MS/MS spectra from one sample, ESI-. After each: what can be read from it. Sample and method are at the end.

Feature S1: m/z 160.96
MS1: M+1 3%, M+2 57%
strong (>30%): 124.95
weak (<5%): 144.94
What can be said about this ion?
Best ion formula, uncertain: C6H3Cl2O-. A better scan would help confirm this. Elutes at 25.4 min. CE 35.

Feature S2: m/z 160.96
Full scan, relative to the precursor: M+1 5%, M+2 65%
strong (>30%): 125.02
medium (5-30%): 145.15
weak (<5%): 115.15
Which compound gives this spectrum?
Best ion formula, uncertain: C6H3Cl2O-. A better scan would help confirm this. Elutes at 25.4 min. CE 35.

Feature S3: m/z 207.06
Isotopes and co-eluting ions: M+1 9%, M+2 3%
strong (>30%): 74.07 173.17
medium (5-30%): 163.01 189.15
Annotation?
Best ion formula, uncertain: C10H11N2OS-. May be an in-source fragment. Elutes at 25.4 min. CE 35.

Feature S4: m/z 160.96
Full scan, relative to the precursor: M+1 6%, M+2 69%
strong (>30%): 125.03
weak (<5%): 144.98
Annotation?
Best ion formula, uncertain: C6H3Cl2O-. A better scan would help confirm this. Elutes at 25.4 min. CE 35.

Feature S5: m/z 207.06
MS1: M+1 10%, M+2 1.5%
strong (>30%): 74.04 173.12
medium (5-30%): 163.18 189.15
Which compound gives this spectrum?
Best ion formula, uncertain: C10H11N2OS-. May be an in-source fragment. Elutes at 25.4 min. CE 35.

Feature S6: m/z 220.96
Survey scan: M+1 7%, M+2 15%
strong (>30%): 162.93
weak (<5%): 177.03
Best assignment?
[M-H]- of C8H6Cl2O3; best candidate, uncertain: 2,4-Dichlorophenoxyacetic acid, O=C(O)COc1ccc(Cl)cc1Cl. Class: Benzene and substituted derivatives. The selected precursor is its M+2 isotope peak. (p = 0.58). Elutes at 25.5 min. CE 35.

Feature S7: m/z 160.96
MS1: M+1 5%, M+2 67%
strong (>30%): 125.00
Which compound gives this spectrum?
Ion formula C6H3Cl2O-; adduct and structure open. May be an in-source fragment. Elutes at 25.5 min. CE 35.

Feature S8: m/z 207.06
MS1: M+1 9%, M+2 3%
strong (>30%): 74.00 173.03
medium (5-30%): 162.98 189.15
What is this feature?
Best ion formula, uncertain: C10H11N2OS-. May be an in-source fragment. Elutes at 25.5 min. CE 35.

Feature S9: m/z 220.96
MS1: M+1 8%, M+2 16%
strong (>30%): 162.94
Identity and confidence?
Best ion formula, uncertain: C8H5Cl2O3-. The selected precursor is its M+2 isotope peak. Elutes at 25.5 min. CE 35.

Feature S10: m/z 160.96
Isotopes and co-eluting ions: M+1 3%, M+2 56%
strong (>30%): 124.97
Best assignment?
Best ion formula, uncertain: C6H3Cl2O-. May be an in-source fragment. Elutes at 25.5 min. CE 35.

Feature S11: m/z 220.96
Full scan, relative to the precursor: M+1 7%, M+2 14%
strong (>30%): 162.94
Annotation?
Best ion formula, uncertain: C8H5Cl2O3-. The selected precursor is its M+2 isotope peak. Elutes at 25.5 min. CE 35.

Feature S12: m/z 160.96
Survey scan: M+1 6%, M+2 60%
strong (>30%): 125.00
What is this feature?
Ion formula C6H3Cl2O-; adduct and structure open. May be an in-source fragment. Elutes at 25.5 min. CE 35.

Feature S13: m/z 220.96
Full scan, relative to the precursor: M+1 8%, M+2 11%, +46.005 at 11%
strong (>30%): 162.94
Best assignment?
Best ion formula, uncertain: C8H5Cl2O3-. The selected precursor is its M+2 isotope peak. Elutes at 25.5 min. CE 35.

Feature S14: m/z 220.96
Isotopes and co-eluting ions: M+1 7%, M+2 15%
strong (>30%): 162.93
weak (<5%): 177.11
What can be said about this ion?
Ion formula C8H5Cl2O3-; adduct and structure open. The selected precursor is its M+2 isotope peak. Elutes at 25.6 min. CE 35.

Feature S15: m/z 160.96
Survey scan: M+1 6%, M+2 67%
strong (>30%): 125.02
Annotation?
Ion formula C6H3Cl2O-; adduct and structure open. May be an in-source fragment. Elutes at 25.6 min. CE 35.

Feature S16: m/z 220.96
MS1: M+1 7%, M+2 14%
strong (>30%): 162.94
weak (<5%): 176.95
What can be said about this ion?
Ion formula C8H5Cl2O3-; adduct and structure open. The selected precursor is its M+2 isotope peak. Elutes at 25.6 min. CE 35.

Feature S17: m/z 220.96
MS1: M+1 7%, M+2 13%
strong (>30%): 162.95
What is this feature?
Ion formula C8H5Cl2O3-; adduct and structure open. The selected precursor is its M+2 isotope peak. Elutes at 25.6 min. CE 35.

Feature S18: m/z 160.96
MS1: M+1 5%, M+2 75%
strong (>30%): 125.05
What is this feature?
Best ion formula, uncertain: C6H3Cl2O-. May be an in-source fragment. Elutes at 25.6 min. CE 35.

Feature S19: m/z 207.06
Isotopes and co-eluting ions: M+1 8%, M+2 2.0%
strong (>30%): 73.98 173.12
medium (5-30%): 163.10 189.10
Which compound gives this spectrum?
Best ion formula, uncertain: C10H11N2OS-. May be an in-source fragment. Elutes at 25.6 min. CE 35.

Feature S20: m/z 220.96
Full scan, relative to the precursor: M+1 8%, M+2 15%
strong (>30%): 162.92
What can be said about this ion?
Best ion formula, uncertain: C8H5Cl2O3-. The selected precursor is its M+2 isotope peak. Elutes at 25.7 min. CE 35.

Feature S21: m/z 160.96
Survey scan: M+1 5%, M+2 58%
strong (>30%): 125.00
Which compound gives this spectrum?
Best ion formula, uncertain: C6H3Cl2O-. May be an in-source fragment. Elutes at 25.7 min. CE 35.

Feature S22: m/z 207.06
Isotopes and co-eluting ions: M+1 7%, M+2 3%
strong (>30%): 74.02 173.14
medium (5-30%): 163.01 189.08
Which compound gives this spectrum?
Best ion formula, uncertain: C10H11N2OS-. May be an in-source fragment. Elutes at 25.7 min. CE 35.

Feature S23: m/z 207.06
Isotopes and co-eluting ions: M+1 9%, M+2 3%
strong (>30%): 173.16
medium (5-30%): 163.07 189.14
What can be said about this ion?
Best ion formula, uncertain: C10H11N2OS-. May be an in-source fragment. Elutes at 25.7 min. CE 35.

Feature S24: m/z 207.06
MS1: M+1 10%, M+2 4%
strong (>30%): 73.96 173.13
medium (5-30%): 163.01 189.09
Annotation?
Best ion formula, uncertain: C10H11N2OS-. May be an in-source fragment. Elutes at 25.7 min. CE 35.

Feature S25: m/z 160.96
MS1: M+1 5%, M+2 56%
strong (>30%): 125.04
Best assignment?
Ion formula C6H3Cl2O-; adduct and structure open. May be an in-source fragment. Elutes at 25.8 min. CE 35.

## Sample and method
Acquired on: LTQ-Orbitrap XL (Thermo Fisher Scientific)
Sample: blank injection
Title: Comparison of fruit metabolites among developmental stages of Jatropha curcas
